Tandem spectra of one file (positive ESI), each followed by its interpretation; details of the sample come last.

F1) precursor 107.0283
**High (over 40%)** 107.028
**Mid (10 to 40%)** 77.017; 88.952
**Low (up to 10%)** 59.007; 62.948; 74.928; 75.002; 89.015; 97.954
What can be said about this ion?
Losses from the precursor: CH2O to 77.017, CH4O to 75.002. Elutes at 2.7 min.

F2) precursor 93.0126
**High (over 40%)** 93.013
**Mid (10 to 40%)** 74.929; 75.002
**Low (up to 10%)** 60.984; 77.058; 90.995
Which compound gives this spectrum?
Likely inorganic or metal-containing ion. This scan alone may not settle the call. Elutes at 2.7 min.

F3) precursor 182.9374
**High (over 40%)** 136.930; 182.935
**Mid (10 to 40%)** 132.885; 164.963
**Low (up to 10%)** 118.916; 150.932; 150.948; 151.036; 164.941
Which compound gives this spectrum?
Likely inorganic or metal-containing ion. Elutes at 2.7 min.

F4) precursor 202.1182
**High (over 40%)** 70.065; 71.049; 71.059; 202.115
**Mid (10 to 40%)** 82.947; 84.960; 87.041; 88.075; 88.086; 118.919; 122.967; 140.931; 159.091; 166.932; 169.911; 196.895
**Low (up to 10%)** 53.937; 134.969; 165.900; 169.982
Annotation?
Formula candidates: C8H16N3O3+, score 0.14. Elutes at 2.6 min.

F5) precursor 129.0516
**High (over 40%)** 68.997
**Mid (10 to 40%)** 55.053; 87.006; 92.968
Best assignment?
Tentative composition C4H10NaO3+. This ion alone may not settle the call. Elutes at 2.4 min.

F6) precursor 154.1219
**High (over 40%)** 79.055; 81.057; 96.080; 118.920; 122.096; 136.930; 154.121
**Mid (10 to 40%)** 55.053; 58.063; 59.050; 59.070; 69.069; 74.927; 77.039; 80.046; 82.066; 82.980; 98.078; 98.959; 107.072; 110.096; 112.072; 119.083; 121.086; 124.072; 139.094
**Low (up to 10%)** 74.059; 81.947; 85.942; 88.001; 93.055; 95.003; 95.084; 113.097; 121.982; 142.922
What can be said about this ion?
Ion formula C9H16NO+; adduct and structure open. Elutes at 2.5 min.
Chance of each structure for C9H15NO [M+H]+: Pseudopelletierine, CN1C2CCCC1CC(=O)C2 34%; 4-methoxy-N-[(Z)-prop-1-enyl]penta-2,4-dien-2-amine, C=C(C=C(C)NC=CC)OC 5%; N-ethenyl-4-methoxy-N-methylpenta-2,4-dien-2-amine, C=CN(C)C(C)=CC(=C)OC 3%; not listed 58%
Fragment ions: 55.053 C4H7+ (C5H9NO lost); 59.050 C3H7O+ (C6H9N lost); 69.069 C5H9+ (C4H7NO lost); 74.059 C3H8NO+ (C6H8 lost); 77.039 C6H5+ (C3H11NO lost); 79.055 C6H7+ (C3H9NO lost); 82.066 C5H8N+ (C4H8O lost); 95.084 C7H11+ (C2H5NO lost); 96.080 C6H10N+ (C3H6O lost); 107.072 C7H9N+•; 110.096 C7H12N+ (C2H4O lost); 113.097 C7H13O+ (C2H3N lost); 122.096 C8H12N+ (CH4O lost); 154.121 C9H16NO+ precursor

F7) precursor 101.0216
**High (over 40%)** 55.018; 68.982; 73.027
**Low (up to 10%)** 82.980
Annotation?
Losses from the precursor: CO to 73.027. Elutes at 2.7 min.

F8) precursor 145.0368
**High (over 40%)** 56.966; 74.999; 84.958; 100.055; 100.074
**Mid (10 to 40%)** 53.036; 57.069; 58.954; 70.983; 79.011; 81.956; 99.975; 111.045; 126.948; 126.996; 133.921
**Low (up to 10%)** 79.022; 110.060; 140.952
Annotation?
Tentative composition C6H6N2NaO+. This ion alone may not settle the call. Some main peaks are unassigned, so the spectrum may be mixed. Elutes at 2.5 min.

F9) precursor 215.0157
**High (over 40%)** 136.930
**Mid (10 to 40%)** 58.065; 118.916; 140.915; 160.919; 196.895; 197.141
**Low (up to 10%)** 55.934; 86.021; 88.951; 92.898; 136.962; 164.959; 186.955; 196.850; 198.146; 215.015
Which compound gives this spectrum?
Tentative composition C6H8NaO7+. This ion alone may not settle the call. Some main peaks are unassigned, so the spectrum may be mixed. Elutes at 2.6 min.

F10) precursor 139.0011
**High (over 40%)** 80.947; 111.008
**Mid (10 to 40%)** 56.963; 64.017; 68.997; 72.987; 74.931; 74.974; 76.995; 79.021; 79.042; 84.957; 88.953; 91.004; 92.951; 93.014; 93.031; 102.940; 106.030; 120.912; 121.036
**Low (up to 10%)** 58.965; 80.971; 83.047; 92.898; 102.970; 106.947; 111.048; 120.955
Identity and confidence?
Tentative composition C6H3O4+. This scan alone may not settle the call. Some main peaks are unassigned, so the spectrum may be mixed. Elutes at 2.5 min.

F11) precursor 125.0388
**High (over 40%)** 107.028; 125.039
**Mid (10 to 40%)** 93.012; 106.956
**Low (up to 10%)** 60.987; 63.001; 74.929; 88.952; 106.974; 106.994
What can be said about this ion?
Likely aluminium adduct ion: AlC2H10O4+. Elutes at 2.6 min.

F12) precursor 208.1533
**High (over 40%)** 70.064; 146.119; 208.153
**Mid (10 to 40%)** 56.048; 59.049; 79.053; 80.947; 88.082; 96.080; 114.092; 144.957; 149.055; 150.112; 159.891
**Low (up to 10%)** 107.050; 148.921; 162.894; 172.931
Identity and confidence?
Ion formula C9H22NO4+; adduct and structure open. This scan alone may not settle the call. Elutes at 2.6 min.

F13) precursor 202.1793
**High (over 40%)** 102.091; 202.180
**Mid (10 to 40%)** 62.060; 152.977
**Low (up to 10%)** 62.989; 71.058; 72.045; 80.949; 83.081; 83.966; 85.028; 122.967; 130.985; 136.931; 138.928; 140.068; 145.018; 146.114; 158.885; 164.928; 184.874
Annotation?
Likely formula C11H23NO2 ([M+H]+, ion C11H24NO2+). Elutes at 2.4 min.
Chance of each structure for C11H23NO2 [M+H]+: 4-Hydroxy-1-(2-hydroxyethyl)-2,2,6,6-tetramethylpiperidine, CC1(C)CC(O)CC(C)(C)N1CCO 12%; not listed 88%
Fragment ions: 62.060 C2H8NO+ (C9H16O lost); 72.045 C3H6NO+ (C8H18O lost); 85.028 C4H5O2+ (C7H19N lost); 102.091 C5H12NO+ (C6H12O lost); 202.180 C11H24NO2+ precursor

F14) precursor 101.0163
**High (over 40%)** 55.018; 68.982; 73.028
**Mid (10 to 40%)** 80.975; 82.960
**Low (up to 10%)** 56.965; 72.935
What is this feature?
Unassigned. Elutes at 2.7 min.

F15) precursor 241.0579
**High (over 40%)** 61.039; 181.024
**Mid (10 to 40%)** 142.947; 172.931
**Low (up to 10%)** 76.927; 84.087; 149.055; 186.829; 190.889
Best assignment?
Formula candidates: C6H14N2O6P+, score 0.22. Elutes at 2.7 min.

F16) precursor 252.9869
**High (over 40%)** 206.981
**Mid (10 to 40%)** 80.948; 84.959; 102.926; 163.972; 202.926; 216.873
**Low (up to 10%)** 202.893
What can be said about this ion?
Likely inorganic or metal-containing ion. Elutes at 2.4 min.

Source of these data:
Sample origin: Mus musculus
Acquired on: 6545 Q-TOF LC/MS
Health: ARDS
Treatment: ARDS, engineered EVs (IL4)
Material: bronchoalveolar lavage fluid
Latitude and longitude as deposited: 40.00 N, 83.02 W
Extract: chloroform-methanol-water (1:3:1)
Dataset: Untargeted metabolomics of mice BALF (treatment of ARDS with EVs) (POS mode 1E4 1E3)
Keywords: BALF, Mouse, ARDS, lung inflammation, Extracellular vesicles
